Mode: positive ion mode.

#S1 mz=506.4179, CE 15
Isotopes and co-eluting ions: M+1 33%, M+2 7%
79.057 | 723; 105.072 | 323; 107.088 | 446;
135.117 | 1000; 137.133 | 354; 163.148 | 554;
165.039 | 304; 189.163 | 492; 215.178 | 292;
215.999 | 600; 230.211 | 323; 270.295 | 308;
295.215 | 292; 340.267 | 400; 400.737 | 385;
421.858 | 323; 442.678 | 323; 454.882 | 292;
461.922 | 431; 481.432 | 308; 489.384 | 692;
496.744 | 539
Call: Tentative composition C31H56NO4+. Much of the strong signal is not assigned to this ion. Eluted at 10.9 min.

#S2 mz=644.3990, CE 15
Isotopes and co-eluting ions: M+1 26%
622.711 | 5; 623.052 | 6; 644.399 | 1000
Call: Reads as multiply charged ion. Another ion of the same compound would help confirm this. Eluted at 8.3 min.

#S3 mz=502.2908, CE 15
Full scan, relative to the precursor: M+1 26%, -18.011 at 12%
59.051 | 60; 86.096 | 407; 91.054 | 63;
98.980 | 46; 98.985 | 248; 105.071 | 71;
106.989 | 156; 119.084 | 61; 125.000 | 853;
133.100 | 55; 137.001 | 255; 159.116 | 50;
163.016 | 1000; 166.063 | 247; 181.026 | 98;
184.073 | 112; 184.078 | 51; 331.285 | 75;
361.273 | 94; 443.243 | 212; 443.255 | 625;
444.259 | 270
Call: Tentative composition C25H45NO7P+. Eluted at 8.6 min.
Fragment ions: 443.255 C23H40O6P+ | 443.243 C22H38NO6P+• | 361.273 C23H37O3+ | 331.285 C19H39O4+ | 184.073 C5H15NO4P+ | 181.026 C5H10O5P+ | 166.063 C5H13NO3P+ | 163.016 C5H8O4P+ | 137.001 C3H6O4P+ | 125.000 C2H6O4P+ | 106.989 C2H4O3P+ | 105.071 C8H9+ | 98.985 H4O4P+ | 91.054 C7H7+ | 86.096 C5H12N+

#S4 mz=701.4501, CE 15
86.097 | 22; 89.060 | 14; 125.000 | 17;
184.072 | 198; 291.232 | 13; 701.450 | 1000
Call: Unknown. The spectrum may be mixed. Eluted at 9.2 min.

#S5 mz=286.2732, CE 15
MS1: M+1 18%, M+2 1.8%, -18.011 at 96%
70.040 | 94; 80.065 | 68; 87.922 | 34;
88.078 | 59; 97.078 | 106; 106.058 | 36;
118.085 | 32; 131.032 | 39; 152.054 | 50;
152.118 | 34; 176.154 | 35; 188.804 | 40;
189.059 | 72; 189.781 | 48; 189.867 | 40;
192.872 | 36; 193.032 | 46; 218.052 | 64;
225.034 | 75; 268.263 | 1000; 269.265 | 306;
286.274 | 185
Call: A weak lead: SPB 17:1;O2, C17H35NO2, [M+H]+. Eluted at 7.6 min.
Fragment ions: 286.274 C17H36NO2+ precursor | 268.263 C17H34NO+

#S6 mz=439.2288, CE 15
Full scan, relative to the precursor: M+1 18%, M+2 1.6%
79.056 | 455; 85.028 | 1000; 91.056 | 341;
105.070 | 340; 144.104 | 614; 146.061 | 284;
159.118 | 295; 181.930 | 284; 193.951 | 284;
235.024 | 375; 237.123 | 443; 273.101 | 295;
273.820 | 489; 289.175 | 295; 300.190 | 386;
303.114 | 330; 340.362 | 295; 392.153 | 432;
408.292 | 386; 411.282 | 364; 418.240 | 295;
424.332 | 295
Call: Not annotated. Eluted at 7.8 min.

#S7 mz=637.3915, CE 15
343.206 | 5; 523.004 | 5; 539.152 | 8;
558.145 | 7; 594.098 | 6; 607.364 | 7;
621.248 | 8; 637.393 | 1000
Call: Reads as multiply charged ion. Another ion of the same compound would help confirm this. The spectrum may be mixed. Eluted at 8.1 min.

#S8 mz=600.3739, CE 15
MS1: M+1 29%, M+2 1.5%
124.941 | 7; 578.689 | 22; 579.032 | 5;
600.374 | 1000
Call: Reads as multiply charged ion. Another ion of the same compound would help confirm this. Eluted at 8.3 min.

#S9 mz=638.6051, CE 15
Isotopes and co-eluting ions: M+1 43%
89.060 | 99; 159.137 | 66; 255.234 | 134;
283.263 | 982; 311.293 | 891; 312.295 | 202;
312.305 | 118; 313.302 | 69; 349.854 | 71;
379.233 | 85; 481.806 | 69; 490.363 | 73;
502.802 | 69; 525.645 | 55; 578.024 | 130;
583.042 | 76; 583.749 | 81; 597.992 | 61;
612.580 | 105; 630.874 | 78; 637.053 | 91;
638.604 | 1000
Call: Formula candidates: C40H80NO4+ 0.72. Assuming C40H80NO4+: fragment formulas: 311.293 C20H39O2+, 283.263 C18H35O2+, 255.234 C16H31O2+, 159.137 C9H19O2+. Eluted at 9.7 min.

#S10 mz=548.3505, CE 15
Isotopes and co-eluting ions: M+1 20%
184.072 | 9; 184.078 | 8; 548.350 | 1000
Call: Tentative composition C28H53NO7P+. The selected precursor is its M+2 isotope peak. Eluted at 8.9 min.

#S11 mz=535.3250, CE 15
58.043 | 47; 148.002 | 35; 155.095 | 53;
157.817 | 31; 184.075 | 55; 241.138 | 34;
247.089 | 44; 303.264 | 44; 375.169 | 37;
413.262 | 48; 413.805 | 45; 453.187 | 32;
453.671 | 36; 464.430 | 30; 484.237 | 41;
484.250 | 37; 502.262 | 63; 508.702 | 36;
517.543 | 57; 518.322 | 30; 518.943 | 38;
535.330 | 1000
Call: Reads as multiply charged ion. Another ion of the same compound would help confirm this. The spectrum may be mixed. Eluted at 7.5 min.

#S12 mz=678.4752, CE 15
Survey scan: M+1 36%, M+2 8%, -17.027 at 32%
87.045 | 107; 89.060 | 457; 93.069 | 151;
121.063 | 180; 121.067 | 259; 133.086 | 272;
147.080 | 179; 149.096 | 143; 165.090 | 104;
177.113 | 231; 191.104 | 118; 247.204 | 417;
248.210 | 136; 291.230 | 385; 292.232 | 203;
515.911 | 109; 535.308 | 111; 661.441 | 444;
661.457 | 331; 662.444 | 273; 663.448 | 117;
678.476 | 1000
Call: Tentative composition C35H68NO11+. Eluted at 9.3 min.

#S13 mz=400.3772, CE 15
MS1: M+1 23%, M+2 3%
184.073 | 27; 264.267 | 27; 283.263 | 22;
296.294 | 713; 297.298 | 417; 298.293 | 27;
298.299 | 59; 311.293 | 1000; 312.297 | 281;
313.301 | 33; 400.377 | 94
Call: Tentative composition C24H50NO3+. Eluted at 8.7 min.
Structure candidates for C24H50NO3 [M]+, most likely first: 2-hydroxyethyl-dimethyl-(2-octadecanoyloxyethyl)azanium, CCCCCCCCCCCCCCCCCC(=O)OCC[N+](C)(C)CCO 30% | none of these 70%
Fragment ions: 400.377 C24H50NO3+ precursor | 311.293 C20H39O2+ | 296.294 C19H38NO+

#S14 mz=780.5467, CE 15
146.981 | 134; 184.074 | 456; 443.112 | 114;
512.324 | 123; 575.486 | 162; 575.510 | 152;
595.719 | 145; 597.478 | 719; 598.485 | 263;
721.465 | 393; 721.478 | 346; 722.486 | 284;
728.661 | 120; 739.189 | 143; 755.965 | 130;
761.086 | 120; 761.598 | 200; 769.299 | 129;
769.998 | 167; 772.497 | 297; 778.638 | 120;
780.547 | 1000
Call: Tentative composition C42H80NNaO8P+. This scan alone may not settle the call. The spectrum may be mixed. Eluted at 11.1 min.

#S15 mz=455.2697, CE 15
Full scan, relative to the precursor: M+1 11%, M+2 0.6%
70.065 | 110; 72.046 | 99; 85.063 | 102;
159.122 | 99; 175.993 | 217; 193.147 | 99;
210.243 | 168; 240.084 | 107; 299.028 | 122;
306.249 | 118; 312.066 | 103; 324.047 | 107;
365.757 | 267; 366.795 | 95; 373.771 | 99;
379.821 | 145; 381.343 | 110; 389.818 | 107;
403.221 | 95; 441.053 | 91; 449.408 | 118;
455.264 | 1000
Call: Unassigned. Eluted at 7.2 min.

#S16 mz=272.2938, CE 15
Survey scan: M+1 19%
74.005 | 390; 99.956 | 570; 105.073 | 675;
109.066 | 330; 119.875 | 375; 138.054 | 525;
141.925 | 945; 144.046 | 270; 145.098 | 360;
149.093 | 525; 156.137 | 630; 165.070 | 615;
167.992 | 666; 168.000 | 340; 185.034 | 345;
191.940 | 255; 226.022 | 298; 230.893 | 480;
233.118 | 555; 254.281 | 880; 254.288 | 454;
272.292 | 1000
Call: Composition C17H38NO+; not identified further. This scan alone may not settle the call. Much of the strong signal is not assigned to this ion. Eluted at 8.0 min.

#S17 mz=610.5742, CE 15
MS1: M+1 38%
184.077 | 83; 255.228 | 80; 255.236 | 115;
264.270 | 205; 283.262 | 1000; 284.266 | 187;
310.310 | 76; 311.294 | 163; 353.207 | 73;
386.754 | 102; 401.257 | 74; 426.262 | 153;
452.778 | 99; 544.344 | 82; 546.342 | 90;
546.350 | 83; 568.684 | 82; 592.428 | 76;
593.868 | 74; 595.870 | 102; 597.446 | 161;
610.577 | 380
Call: Tentative composition C38H76NO4+. Eluted at 9.6 min.
Structure candidates for C38H76NO4 [M]+, most likely first: bis(2-hexadecanoyloxyethyl)-dimethylazanium, CCCCCCCCCCCCCCCC(=O)OCC[N+](C)(C)CCOC(=O)CCCCCCCCCCCCCCC 14% | none of these 86%
Fragment ions: 610.577 C38H76NO4+ precursor | 311.294 C20H39O2+ | 310.310 C20H40NO+ | 283.262 C18H35O2+ | 264.270 C18H34N+

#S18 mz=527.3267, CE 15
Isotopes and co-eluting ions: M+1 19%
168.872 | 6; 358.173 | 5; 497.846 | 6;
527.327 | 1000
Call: Reads as multiply charged ion. Another ion of the same compound would help confirm this. Eluted at 8.2 min.

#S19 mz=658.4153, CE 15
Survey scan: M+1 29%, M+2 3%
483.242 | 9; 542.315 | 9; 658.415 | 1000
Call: Reads as multiply charged ion. Another ion of the same compound would help confirm this. Eluted at 8.6 min.

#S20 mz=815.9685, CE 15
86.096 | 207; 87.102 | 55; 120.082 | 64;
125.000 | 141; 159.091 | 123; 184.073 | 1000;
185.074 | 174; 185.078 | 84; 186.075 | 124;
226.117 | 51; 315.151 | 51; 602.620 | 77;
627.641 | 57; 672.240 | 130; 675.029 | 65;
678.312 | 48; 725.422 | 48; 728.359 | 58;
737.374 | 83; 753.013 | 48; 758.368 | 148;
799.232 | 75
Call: No confident match or formula. The spectrum may be mixed. Eluted at 6.9 min.

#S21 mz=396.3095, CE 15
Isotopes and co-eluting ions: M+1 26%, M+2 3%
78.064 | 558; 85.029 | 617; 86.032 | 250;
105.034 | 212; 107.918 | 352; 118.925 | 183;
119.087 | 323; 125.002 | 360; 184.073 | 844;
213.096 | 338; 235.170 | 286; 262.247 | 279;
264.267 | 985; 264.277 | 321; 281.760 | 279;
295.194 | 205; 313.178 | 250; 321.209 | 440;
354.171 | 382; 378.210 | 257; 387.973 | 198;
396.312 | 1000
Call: Mass differences fit C5H8O4 to 264.267. Eluted at 7.8 min.

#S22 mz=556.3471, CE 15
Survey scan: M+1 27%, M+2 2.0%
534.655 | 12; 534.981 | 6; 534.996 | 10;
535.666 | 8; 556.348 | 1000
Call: Reads as multiply charged ion. Another ion of the same compound would help confirm this. Eluted at 8.4 min.

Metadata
Acquired on: Waters SYNAPT G2-S
